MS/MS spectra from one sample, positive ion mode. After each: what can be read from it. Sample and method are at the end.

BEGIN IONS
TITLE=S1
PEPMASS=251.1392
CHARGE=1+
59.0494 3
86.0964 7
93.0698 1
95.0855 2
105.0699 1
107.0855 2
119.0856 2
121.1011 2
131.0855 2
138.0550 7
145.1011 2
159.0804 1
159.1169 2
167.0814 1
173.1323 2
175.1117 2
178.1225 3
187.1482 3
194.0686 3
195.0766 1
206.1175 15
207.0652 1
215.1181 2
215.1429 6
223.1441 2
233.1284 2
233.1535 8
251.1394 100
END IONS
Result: Tentative composition C13H19N2O3+. Retention 3.1 min.
Ranked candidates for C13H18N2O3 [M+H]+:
Heptabarb, CCC1(C2=CCCCCC2)C(=O)NC(=O)NC1=O 0.33
CCC1(C2=CCCCC2)C(=O)NC(=O)N(C)C1=O 0.08
something else 0.59
Peak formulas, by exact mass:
251.1394 C13H19N2O3+ precursor
233.1284 C13H17N2O2+ (H2O lost)
223.1441 C12H19N2O2+ (CO lost)
215.1181 C13H15N2O+ (2 H2O lost)
206.1175 C12H16NO2+ (CH3NO lost)
195.0766 C9H11N2O3+ (C4H8 lost)
194.0686 C9H10N2O3+•
178.1225 C11H16NO+ (C2H3NO2 lost)
175.1117 C12H15O+ (CH4N2O2 lost)
167.0814 C8H11N2O2+ (C5H8O lost)
159.1169 C12H15+ (CH4N2O3 lost)
159.0804 C11H11O+ (C2H8N2O2 lost)
145.1011 C11H13+
138.0550 C7H8NO2+
131.0855 C10H11+
119.0856 C9H11+
107.0855 C8H11+
105.0699 C8H9+
95.0855 C7H11+
93.0698 C7H9+
86.0964 C5H12N+
59.0494 C3H7O+

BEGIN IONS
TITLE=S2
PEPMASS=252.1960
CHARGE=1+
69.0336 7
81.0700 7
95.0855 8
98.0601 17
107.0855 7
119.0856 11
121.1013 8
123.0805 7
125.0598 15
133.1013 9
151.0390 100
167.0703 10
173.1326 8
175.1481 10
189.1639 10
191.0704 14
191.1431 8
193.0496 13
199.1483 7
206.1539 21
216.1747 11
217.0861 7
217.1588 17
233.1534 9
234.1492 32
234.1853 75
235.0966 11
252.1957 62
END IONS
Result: Ion formula C15H26NO2+; adduct and structure open. Retention 3.3 min.

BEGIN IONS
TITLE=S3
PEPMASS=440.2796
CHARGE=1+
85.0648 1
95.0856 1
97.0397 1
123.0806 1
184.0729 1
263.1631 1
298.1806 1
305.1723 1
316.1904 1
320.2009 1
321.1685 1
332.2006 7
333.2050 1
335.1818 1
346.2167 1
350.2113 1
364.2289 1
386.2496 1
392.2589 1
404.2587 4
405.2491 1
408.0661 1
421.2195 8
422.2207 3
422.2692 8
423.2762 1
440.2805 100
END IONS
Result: Tentative composition C27H38NO4+. Retention 3.4 min.

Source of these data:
Sample origin: Alternaria
Instrument: Q Exactive
Study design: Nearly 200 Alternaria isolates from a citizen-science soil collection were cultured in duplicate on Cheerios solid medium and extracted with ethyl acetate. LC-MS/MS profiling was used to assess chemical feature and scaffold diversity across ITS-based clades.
Time: 3 weeks
Material: fungal culture extract
Extract: ethyl acetate
Method: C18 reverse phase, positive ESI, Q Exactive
Title: Chemical and Genetic Fungal Diversity
Repository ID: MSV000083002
